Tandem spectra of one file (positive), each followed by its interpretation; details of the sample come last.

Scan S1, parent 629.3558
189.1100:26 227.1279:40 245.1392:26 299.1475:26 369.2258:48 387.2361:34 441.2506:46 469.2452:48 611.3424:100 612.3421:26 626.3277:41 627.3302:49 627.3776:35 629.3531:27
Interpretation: Neutral losses: H2O to 611.3424. Eluted at 310 s.

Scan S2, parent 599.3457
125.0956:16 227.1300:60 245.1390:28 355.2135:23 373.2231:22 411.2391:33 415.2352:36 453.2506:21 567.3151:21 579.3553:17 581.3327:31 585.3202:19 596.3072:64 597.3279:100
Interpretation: Neutral losses: H2O to 581.3327. Eluted at 311 s.

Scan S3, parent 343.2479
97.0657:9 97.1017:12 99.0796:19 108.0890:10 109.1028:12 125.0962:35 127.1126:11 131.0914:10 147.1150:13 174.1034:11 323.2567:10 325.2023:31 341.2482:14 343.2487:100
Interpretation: Best ion formula, uncertain: C19H35O5+. Eluted at 313 s.

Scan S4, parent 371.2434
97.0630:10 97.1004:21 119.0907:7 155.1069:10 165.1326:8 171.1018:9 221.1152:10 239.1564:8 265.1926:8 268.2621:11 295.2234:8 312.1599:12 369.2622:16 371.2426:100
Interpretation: Best ion formula, uncertain: C20H35O6+. This scan alone may not settle the call. Eluted at 316 s.

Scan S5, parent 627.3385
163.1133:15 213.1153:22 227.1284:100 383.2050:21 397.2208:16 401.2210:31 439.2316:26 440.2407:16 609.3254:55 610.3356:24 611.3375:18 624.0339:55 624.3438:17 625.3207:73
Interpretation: Neutral losses: H2O to 609.3254. Eluted at 314 s.

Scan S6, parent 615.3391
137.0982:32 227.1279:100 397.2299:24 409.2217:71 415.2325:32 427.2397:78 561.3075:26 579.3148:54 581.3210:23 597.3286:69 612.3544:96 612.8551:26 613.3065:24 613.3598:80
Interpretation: Neutral losses: H2O to 597.3286, 3 H2O to 561.3075. Eluted at 310 s.

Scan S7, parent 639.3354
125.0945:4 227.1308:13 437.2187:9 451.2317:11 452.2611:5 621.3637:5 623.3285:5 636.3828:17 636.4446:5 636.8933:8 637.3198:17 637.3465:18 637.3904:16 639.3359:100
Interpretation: Best ion formula, uncertain: C31H52NaO12+. This scan alone may not settle the call. Eluted at 316 s.

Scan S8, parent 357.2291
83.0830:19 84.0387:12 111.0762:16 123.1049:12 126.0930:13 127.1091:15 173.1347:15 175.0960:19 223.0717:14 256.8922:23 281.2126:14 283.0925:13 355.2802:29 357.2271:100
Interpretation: Best ion formula, uncertain: C19H33O6+. This scan alone may not settle the call. Much of the strong signal is not assigned to this ion. Eluted at 308 s.

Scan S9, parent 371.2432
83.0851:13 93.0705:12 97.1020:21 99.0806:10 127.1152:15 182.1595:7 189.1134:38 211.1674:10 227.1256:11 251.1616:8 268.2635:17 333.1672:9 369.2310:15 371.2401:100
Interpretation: Best ion formula, uncertain: C20H35O6+. This scan alone may not settle the call. Eluted at 315 s.

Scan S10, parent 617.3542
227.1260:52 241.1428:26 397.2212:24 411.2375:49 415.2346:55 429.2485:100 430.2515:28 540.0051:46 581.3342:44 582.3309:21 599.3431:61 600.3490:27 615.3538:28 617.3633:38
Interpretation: Best ion formula, uncertain: C31H53O12+. Another ion of the same compound would help confirm this. Eluted at 316 s.

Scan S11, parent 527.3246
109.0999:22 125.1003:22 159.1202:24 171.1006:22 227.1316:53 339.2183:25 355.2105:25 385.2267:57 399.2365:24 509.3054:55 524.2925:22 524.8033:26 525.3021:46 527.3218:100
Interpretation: Unassigned. Eluted at 309 s.

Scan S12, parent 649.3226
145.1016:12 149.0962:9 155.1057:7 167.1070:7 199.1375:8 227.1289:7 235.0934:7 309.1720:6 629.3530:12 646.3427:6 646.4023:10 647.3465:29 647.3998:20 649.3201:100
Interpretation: By mass alone: 167.1070 C10H15O2+, 149.0962 C10H13O+, 145.1016 C11H13+. Eluted at 313 s.

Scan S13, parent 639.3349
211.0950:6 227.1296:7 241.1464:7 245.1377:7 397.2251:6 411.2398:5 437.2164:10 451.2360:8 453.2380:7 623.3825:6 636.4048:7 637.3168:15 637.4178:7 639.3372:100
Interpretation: Best ion formula, uncertain: C31H52NaO12+. This scan alone may not settle the call. Eluted at 315 s.

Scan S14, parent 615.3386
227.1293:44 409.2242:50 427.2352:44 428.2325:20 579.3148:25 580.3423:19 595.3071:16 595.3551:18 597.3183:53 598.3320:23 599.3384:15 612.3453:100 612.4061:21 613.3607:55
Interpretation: Neutral losses: 2 H2O to 579.3148. Eluted at 310 s.

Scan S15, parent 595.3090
89.0597:4 125.0953:6[C8H13O+] 209.1183:4 213.1149:5[C14H15NO+•] 227.1283:7 395.2560:5 407.2081:10[C23H27N4O3+] 408.1960:5[C28H26NO2+] 437.2120:5[C19H32N3NaO7+•] 561.3461:5 592.3221:5 592.3578:5 593.3334:19 595.3096:100[C30H44N4NaO7+ precursor]
Interpretation: Best ion formula, uncertain: C30H44N4NaO7+. Another ion of the same compound would help confirm this. Eluted at 312 s.

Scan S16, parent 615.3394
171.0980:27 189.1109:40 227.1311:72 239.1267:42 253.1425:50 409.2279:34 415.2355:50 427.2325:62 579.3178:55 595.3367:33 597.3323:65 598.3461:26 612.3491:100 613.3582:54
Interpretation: Neutral losses: 2 H2O to 579.3178. Eluted at 311 s.

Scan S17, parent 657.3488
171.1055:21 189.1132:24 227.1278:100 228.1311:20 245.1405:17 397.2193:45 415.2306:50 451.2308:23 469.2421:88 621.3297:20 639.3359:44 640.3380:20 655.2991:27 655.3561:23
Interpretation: Neutral losses: H2O to 639.3359. Eluted at 314 s.

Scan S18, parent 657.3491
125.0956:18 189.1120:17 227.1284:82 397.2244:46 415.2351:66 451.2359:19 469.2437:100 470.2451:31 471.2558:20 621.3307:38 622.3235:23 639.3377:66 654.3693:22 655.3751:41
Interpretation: Formula candidates: C32H54N2O10P+ (score 0.48, explains 77%); C37H50N2NaO7+ (score 0.09, explains 82%). Neutral losses: H2O to 639.3377. Eluted at 312 s.

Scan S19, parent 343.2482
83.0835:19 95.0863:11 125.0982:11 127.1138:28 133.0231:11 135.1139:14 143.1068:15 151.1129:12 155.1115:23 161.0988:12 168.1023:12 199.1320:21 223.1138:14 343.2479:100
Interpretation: Best ion formula, uncertain: C19H35O5+. This scan alone may not settle the call. Much of the strong signal is not assigned to this ion. Eluted at 315 s.

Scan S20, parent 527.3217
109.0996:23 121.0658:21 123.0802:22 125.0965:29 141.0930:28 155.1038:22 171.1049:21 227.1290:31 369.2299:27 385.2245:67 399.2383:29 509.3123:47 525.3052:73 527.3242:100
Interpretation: By mass alone: 125.0965 C8H13O+, 123.0802 C8H11O+. Eluted at 308 s.

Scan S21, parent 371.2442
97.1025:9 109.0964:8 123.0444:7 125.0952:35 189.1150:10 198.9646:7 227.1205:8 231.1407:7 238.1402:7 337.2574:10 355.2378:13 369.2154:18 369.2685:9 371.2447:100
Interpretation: By mass alone: 123.0444 C7H7O2+. Eluted at 317 s.

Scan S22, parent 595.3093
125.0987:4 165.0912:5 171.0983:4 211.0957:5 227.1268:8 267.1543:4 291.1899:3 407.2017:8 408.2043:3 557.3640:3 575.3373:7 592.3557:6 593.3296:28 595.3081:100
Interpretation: Best ion formula, uncertain: C30H44N4NaO7+. Another ion of the same compound would help confirm this. Eluted at 313 s.

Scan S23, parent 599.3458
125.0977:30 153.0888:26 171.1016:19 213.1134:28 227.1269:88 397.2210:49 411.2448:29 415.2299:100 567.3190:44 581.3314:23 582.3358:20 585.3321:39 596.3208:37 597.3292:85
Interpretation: Neutral losses: CH4O to 567.3190. By mass alone: 171.1016 C9H15O3+. Eluted at 308 s.

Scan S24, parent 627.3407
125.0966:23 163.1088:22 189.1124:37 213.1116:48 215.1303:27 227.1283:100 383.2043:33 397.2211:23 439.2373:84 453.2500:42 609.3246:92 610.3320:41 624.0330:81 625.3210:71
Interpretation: By mass alone: 125.0966 C8H13O+. Eluted at 313 s.

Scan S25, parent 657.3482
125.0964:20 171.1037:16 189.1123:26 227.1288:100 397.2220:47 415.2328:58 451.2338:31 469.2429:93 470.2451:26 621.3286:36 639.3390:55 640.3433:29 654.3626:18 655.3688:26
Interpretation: Formula candidates: C34H49N4O9+ (score 0.11, explains 81%). By mass alone: 125.0964 C8H13O+. Eluted at 313 s.

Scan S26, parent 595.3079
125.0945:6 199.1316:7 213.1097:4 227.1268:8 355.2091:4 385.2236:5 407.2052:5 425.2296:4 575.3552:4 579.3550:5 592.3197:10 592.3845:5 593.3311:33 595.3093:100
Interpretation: Not annotated. Eluted at 311 s.

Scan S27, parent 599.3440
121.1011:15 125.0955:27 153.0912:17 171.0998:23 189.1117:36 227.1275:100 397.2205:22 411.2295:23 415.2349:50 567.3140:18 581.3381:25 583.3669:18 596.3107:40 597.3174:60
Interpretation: Best ion formula, uncertain: C31H51O11+. Another ion of the same compound would help confirm this. Eluted at 310 s.

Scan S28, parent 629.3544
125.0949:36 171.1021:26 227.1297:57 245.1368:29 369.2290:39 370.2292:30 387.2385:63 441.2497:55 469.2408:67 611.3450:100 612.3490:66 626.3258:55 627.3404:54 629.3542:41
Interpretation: Formula candidates: C33H49N4O8+ (score 0.20, explains 86%). Neutral losses: H2O to 611.3450. Eluted at 309 s.

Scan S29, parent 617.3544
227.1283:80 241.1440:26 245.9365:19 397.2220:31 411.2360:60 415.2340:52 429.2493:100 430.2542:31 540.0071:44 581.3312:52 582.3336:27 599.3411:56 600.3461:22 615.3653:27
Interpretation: The ion is C31H53O12+. This scan alone may not settle the call. Eluted at 315 s.
